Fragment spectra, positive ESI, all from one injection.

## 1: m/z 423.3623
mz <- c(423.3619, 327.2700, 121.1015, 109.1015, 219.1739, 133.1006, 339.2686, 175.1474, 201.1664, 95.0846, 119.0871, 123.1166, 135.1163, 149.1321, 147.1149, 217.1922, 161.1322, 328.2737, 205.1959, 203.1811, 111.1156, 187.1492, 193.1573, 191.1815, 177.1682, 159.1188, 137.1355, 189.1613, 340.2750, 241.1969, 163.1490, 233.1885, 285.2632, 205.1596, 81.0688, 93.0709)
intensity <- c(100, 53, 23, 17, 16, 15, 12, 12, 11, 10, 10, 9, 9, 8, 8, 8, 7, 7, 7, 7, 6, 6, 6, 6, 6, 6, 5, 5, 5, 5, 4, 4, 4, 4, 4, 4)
ion <- c("C30H47O+ (precursor)", "C23H35O+", "C9H13+", "C8H13+", "C15H23O+", "C10H13+", "C24H35O+", "C13H19+", NA, "C7H11+", NA, "C9H15+", "C10H15+", "C11H17+", NA, NA, "C12H17+", NA, "C15H25+", NA, NA, "C14H19+", NA, NA, NA, NA, NA, NA, NA, NA, "C12H19+", NA, NA, "C14H21O+", NA, "C7H9+")
Interpretation: Likely formula C30H46O ([M+H]+, ion C30H47O+). It comes off at 499 s.

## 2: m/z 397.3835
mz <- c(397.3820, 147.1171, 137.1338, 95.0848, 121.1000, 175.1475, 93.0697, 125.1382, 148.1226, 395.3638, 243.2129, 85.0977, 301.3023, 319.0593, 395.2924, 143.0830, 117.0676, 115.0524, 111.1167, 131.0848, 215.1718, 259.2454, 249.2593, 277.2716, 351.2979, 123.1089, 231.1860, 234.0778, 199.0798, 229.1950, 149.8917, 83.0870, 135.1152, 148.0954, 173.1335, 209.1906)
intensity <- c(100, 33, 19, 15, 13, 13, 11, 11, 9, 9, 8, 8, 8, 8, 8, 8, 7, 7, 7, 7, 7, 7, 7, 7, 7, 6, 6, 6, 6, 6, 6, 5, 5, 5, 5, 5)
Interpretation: Best ion formula, uncertain: C29H49+. It comes off at 494 s.

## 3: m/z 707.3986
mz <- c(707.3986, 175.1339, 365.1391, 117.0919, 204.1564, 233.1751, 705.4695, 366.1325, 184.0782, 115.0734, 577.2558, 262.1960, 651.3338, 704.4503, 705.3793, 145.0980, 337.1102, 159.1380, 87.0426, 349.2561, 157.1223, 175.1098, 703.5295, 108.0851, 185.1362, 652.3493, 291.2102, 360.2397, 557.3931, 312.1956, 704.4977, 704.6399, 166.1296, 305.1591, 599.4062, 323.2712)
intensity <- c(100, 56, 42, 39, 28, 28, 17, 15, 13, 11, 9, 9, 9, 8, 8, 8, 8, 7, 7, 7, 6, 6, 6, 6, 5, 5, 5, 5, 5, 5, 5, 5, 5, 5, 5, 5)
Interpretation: Mass differences fit C4H8 to 651.3338. By mass alone: 117.0919 C6H13O2+. It comes off at 493 s.

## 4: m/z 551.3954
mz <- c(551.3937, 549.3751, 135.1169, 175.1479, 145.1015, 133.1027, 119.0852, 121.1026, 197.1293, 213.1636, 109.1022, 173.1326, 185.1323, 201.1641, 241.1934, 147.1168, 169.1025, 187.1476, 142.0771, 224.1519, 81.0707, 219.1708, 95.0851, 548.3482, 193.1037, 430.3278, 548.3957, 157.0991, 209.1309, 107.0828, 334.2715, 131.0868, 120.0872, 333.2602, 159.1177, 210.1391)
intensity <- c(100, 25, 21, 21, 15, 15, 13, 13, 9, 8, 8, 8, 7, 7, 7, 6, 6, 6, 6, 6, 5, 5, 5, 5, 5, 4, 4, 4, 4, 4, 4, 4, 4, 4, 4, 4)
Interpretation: Best ion formula, uncertain: C32H55O7+. This scan alone may not settle the call. It comes off at 493 s.

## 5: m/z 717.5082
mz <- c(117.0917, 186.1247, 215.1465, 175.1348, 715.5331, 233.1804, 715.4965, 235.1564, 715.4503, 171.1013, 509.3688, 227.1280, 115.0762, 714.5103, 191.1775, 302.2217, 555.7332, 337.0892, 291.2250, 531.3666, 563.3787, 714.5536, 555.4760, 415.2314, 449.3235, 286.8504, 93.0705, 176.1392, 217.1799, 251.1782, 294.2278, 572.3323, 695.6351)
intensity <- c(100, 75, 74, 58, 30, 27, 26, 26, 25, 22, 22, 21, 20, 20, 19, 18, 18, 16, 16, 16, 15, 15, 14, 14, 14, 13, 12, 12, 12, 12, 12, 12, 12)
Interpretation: By mass alone: 117.0917 C6H13O2+, 115.0762 C6H11O2+, 93.0705 C7H9+. It comes off at 489 s.

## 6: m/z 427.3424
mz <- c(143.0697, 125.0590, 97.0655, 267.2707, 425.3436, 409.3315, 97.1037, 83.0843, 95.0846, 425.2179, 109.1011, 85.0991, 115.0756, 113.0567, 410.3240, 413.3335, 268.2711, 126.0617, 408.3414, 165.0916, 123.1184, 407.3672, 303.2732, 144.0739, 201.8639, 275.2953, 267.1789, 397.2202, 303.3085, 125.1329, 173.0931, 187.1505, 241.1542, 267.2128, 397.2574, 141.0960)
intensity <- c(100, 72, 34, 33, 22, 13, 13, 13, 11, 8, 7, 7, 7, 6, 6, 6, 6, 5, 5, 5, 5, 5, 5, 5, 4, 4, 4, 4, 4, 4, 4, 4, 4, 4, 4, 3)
ion <- c("C7H11O3+", "C7H9O2+", "C6H9O+", NA, NA, "C25H45O4+", NA, NA, "C7H11+", NA, "C8H13+", NA, "C6H11O2+", NA, NA, NA, NA, NA, NA, "C10H13O2+", NA, NA, NA, NA, NA, NA, NA, NA, NA, NA, NA, NA, NA, NA, NA, NA)
Interpretation: Likely formula C25H46O5 ([M+H]+, ion C25H47O5+). It comes off at 489 s.

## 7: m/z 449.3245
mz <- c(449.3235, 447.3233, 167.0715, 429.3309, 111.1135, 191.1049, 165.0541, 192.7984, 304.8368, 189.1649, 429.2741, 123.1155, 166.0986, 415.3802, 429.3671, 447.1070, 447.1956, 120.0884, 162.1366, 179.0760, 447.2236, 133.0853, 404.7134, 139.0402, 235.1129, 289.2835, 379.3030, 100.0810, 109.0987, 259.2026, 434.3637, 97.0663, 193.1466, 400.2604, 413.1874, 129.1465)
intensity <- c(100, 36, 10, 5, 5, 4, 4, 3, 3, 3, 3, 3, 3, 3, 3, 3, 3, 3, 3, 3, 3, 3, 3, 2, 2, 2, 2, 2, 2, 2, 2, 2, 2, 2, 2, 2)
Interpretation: Best ion formula, uncertain: C25H46NaO5+. Another ion of the same compound would help confirm this. It comes off at 489 s.

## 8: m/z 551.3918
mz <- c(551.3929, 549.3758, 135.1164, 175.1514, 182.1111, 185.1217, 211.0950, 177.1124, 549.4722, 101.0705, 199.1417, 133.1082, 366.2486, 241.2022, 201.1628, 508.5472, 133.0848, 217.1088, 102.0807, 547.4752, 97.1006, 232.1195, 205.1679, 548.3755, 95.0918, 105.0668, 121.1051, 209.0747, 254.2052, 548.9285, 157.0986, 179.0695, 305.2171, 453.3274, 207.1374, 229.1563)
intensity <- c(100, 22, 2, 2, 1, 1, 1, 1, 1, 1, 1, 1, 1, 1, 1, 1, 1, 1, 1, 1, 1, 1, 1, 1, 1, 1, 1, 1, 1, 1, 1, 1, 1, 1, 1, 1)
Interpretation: Best ion formula, uncertain: C30H56NaO7+. This scan alone may not settle the call. It comes off at 492 s.

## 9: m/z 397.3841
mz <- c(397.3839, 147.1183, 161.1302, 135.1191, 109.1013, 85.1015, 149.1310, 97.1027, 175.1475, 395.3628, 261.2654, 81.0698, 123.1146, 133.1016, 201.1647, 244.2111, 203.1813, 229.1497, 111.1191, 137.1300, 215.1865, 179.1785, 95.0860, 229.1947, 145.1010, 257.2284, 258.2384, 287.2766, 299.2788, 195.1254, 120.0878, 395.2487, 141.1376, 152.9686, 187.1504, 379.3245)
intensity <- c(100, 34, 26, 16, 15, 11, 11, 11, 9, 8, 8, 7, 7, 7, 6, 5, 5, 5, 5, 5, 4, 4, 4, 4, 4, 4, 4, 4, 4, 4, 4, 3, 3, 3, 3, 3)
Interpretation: Best ion formula, uncertain: C29H49+. It comes off at 496 s.

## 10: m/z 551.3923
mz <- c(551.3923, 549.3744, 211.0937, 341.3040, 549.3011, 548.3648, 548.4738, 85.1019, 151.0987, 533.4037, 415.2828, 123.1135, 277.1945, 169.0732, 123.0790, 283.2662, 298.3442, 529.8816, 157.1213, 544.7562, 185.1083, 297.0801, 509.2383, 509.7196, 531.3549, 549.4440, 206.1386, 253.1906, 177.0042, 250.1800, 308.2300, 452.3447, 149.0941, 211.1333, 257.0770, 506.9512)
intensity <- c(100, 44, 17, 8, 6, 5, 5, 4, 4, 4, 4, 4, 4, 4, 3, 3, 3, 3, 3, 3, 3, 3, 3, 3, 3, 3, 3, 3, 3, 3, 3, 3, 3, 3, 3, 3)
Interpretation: Best ion formula, uncertain: C30H56NaO7+. This scan alone may not settle the call. It comes off at 488 s.

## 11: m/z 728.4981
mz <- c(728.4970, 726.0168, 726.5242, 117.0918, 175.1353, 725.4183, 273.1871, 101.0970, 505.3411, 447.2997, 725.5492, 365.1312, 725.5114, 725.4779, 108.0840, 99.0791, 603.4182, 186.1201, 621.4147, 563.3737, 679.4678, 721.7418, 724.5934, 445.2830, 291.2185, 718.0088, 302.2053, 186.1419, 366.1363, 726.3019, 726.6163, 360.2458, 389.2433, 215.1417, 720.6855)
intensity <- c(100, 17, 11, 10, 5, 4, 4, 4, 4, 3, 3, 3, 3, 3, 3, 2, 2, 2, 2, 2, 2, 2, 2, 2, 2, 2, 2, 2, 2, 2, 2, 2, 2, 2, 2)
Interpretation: By mass alone: 117.0918 C6H13O2+, 101.0970 C6H13O+. It comes off at 493 s.

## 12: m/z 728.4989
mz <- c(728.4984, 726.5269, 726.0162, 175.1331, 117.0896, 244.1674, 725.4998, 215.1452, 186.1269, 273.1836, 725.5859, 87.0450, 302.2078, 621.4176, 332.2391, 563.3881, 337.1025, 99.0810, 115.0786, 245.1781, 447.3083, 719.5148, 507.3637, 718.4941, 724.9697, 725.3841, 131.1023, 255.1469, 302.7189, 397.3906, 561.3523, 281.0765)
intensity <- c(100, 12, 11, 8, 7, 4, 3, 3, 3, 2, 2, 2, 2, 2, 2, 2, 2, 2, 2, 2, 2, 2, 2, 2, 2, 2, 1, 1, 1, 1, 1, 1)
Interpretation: By mass alone: 99.0810 C6H11O+, 87.0450 C4H7O2+. It comes off at 491 s.

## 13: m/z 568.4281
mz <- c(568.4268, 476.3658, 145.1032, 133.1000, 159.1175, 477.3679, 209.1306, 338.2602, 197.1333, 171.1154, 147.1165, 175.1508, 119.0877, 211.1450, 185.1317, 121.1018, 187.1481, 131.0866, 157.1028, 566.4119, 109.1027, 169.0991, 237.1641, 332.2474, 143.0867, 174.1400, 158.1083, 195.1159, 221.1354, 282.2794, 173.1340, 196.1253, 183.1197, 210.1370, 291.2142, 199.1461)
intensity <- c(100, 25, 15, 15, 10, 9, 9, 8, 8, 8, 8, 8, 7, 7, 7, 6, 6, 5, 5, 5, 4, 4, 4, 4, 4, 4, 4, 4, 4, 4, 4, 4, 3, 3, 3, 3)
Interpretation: By mass alone: 159.1175 C12H15+, 147.1165 C11H15+, 121.1018 C9H13+. It comes off at 493 s.

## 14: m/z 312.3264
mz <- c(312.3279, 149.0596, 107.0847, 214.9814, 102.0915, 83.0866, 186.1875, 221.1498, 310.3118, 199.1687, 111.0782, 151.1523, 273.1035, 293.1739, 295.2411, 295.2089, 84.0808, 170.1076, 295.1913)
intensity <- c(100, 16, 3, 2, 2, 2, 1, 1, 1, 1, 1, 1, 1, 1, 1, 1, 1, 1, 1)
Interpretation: Best ion formula, uncertain: C20H42NO+. This scan alone may not settle the call. It comes off at 497 s.

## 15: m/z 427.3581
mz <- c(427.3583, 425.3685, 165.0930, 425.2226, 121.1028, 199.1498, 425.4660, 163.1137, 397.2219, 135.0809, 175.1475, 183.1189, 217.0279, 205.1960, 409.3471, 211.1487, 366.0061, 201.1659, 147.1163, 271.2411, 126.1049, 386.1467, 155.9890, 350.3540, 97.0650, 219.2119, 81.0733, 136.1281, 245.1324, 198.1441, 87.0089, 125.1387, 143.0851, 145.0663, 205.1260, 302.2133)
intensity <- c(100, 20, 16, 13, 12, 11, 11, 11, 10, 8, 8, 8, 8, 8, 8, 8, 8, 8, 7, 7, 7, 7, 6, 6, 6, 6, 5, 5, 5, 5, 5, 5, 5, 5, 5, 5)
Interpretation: Best ion formula, uncertain: C29H47O2+. This scan alone may not settle the call. It comes off at 487 s.

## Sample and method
Species: Homo sapiens
Instrument: maXis
Sample: material: feces
Project: Danone fermentation study
